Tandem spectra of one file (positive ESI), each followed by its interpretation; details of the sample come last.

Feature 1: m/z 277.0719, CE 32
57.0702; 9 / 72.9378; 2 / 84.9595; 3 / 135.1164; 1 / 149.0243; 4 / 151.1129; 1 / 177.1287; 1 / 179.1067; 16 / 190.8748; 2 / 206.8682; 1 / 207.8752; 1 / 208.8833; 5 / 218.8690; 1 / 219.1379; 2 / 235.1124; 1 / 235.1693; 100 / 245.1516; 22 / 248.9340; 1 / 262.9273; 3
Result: Reads as inorganic or metal-containing ion. This scan alone may not settle the call. The spectrum may be mixed. Retention 12.6 min.

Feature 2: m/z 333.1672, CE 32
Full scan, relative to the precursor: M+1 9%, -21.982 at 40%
98.9837; 1 / 202.8744; 1 / 218.8683; 1 / 259.0948; 2 C13H16NaO4+ (loss of C4H10O) / 277.1042; 3 C13H18NaO5+ (loss of C4H8) / 333.1664; 100 C17H26NaO5+ (precursor)
Result: Likely formula C17H26O5 ([M+Na]+, ion C17H26NaO5+). Retention 12.6 min.

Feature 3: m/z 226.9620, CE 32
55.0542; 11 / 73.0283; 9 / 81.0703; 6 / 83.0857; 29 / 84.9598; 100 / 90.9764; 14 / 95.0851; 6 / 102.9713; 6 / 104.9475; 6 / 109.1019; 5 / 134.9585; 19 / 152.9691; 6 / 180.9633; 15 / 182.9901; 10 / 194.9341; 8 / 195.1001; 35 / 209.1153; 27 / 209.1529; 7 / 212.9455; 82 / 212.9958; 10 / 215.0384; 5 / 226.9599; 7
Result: No confident match or formula. The spectrum may be mixed. Retention 12.5 min.

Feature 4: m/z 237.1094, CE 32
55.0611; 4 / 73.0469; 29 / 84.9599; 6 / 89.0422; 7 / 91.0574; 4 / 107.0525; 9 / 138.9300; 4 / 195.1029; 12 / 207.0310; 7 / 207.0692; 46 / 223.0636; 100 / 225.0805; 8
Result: Reads as siloxane background ion. The spectrum may be mixed. Retention 12.6 min.

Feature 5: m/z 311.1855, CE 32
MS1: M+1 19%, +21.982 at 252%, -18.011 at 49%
57.0702; 8 C4H9+ / 84.9594; 2 / 91.0551; 2 / 111.0444; 6 C6H7O2+ / 153.0549; 10 C8H9O3+ (loss of C9H18O2) / 163.1128; 2 / 167.1090; 2 / 181.0496; 4 C9H9O4+ (loss of C8H18O) / 181.1242; 3 / 191.1067; 5 C12H15O2+ (loss of C5H12O3) / 206.8683; 2 / 208.8831; 2 / 209.1174; 100 C12H17O3+ (loss of C5H10O2) / 218.8689; 2 / 220.8853; 3 / 237.1122; 91 C13H17O4+ (loss of C4H10O) / 255.1230; 25 C13H19O5+ (loss of C4H8) / 265.1791; 4 C16H25O3+ (loss of CH2O2) / 284.8802; 2 / 293.1737; 15 / 296.9163; 3 / 311.1894; 15
Result: Likely formula C17H26O5 ([M+H]+, ion C17H27O5+). Retention 12.6 min.

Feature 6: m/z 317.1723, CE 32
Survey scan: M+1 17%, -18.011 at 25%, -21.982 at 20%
80.9482; 2 / 84.9599; 7 / 90.0104; 1 / 135.0446; 2 / 201.0442; 6 / 218.8897; 2 / 219.0520; 2 / 235.7611; 1 / 247.0474; 4 / 257.1430; 2 / 284.9265; 2 / 285.1364; 5 / 299.0807; 2 / 299.1620; 100 C17H24NaO3+ (loss of H2O) / 299.2399; 4
Result: Best ion formula, uncertain: C17H26NaO4+. This scan alone may not settle the call. Retention 12.6 min.

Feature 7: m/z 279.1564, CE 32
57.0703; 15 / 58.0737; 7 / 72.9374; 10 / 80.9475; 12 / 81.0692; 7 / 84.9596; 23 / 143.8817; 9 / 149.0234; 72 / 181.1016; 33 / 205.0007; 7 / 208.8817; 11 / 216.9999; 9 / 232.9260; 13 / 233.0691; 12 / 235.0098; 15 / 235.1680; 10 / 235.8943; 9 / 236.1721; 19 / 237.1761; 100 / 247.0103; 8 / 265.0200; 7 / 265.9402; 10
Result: Low-mass fragments fit 57.0703 C4H9+. The spectrum may be mixed. Retention 12.6 min.

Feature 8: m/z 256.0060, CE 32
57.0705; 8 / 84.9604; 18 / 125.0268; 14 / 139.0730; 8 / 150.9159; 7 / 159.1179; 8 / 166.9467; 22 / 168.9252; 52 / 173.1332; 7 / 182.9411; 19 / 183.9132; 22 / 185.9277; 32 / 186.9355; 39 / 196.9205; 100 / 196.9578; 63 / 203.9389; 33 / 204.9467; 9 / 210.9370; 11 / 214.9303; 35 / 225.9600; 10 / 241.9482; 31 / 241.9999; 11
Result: Reads as inorganic or metal-containing ion. The spectrum may be mixed. Retention 12.5 min.

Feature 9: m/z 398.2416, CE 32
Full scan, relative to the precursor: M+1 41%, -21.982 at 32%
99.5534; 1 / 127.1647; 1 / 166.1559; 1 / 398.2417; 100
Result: Ion formula C21H33N3NaO3+; adduct and structure open. Another ion of the same compound would help confirm this. Retention 12.6 min.

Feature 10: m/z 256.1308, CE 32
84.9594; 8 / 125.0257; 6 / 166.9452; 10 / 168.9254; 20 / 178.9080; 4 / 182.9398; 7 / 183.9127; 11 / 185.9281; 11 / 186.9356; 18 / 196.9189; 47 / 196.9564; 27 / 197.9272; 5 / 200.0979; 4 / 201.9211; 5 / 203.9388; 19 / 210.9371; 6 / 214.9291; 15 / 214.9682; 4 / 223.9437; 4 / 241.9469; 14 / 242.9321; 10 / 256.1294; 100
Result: Reads as inorganic or metal-containing ion. The spectrum may be mixed. Retention 12.5 min.

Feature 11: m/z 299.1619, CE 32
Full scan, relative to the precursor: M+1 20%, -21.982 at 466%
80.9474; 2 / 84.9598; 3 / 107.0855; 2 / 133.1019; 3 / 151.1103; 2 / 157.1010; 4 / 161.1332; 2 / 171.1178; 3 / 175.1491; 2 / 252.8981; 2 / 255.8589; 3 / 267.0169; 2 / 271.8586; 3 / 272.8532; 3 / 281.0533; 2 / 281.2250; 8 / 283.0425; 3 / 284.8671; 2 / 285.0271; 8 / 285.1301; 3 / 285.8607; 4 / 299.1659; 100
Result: Low-mass fragments fit 157.1010 C12H13+, 133.1019 C10H13+, 107.0855 C8H11+. Retention 12.6 min.

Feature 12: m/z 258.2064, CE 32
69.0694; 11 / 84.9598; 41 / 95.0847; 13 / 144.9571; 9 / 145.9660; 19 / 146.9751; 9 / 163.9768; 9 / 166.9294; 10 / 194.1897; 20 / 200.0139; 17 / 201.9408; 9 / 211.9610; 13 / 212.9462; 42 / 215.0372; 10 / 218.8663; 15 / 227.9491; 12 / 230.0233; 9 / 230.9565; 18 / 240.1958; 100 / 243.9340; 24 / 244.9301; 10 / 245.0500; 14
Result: Best ion formula, uncertain: C14H28NO3+. Some main peaks are unassigned, so the spectrum may be mixed. The spectrum may be mixed. Retention 12.5 min.

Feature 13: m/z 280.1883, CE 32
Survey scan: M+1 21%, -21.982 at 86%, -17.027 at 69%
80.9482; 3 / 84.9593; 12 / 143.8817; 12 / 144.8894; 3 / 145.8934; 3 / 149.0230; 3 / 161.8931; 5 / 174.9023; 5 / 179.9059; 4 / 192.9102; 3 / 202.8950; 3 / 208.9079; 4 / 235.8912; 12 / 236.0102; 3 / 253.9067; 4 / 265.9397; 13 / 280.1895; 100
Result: Reads as inorganic or metal-containing ion. Retention 12.5 min.

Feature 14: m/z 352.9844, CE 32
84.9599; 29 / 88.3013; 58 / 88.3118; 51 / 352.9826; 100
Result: Reads as inorganic or metal-containing ion. This scan alone may not settle the call. The spectrum may be mixed. Retention 12.6 min.

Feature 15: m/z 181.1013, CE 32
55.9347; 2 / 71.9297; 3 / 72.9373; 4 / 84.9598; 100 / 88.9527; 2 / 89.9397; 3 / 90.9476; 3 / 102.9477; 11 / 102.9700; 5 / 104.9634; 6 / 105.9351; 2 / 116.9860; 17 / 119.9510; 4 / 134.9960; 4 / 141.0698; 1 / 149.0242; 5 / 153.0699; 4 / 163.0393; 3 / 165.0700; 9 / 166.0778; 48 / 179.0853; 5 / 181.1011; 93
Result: Best ion formula, uncertain: C14H13+. May be an in-source fragment. The spectrum may be mixed. Retention 12.6 min.

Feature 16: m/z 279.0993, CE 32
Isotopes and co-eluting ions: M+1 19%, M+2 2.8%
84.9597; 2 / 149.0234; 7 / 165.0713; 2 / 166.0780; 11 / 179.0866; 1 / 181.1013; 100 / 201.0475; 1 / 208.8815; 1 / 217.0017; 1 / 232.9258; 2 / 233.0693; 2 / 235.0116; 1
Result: Formula candidates: C16H16NaO3+, score 0.19. Retention 12.6 min.

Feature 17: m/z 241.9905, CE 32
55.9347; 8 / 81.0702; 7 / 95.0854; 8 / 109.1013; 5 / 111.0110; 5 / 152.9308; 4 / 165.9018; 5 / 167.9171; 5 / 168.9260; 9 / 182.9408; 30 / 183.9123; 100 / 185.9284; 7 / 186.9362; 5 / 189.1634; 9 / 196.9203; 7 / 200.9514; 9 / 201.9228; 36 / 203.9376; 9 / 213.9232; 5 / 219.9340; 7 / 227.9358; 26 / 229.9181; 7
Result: Reads as inorganic or metal-containing ion. The spectrum may be mixed. Retention 12.6 min.

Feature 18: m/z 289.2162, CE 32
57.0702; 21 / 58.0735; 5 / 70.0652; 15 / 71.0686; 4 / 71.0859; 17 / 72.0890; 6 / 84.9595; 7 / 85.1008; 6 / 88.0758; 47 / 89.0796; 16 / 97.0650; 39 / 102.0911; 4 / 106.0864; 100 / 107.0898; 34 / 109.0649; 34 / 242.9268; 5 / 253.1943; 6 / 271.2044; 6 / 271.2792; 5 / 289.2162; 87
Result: Low-mass fragments fit 109.0649 C7H9O+, 97.0650 C6H9O+, 88.0758 C4H10NO+, 85.1008 C6H13+, 71.0859 C5H11+, 70.0652 C4H8N+, 57.0702 C4H9+. Often a marker: 70.0652 (proline immonium); isomers are possible. The spectrum may be mixed. Retention 12.6 min.

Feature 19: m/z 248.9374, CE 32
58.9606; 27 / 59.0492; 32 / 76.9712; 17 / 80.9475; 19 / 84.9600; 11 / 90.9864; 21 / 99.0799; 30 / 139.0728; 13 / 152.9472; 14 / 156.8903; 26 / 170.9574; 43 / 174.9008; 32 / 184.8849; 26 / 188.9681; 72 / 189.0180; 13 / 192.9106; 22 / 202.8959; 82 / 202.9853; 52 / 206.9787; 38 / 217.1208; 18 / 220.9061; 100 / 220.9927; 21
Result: Reads as inorganic or metal-containing ion. The spectrum may be mixed. Retention 12.5 min.

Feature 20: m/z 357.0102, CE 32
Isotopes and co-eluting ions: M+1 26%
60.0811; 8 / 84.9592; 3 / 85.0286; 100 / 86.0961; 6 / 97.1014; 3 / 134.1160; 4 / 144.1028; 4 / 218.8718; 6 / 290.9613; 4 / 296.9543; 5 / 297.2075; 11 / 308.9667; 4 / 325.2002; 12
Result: Reads as inorganic or metal-containing ion. This scan alone may not settle the call. Retention 12.6 min.

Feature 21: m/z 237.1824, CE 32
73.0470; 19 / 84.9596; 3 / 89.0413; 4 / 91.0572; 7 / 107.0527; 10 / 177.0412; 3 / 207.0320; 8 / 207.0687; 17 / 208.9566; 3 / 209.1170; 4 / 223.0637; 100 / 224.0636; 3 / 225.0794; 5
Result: Reads as siloxane background ion. The spectrum may be mixed. Retention 12.5 min.

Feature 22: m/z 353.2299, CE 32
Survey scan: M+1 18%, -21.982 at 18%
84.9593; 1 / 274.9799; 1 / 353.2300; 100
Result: Best ion formula, uncertain: C18H34NaO5+. Another ion of the same compound would help confirm this. Retention 12.6 min.

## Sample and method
Sample origin: Homo sapiens
MS platform: Thermo Q Exactive HF-X Orbitrap
Material: NIST SRM 1950 blood plasma
Run type: standard
This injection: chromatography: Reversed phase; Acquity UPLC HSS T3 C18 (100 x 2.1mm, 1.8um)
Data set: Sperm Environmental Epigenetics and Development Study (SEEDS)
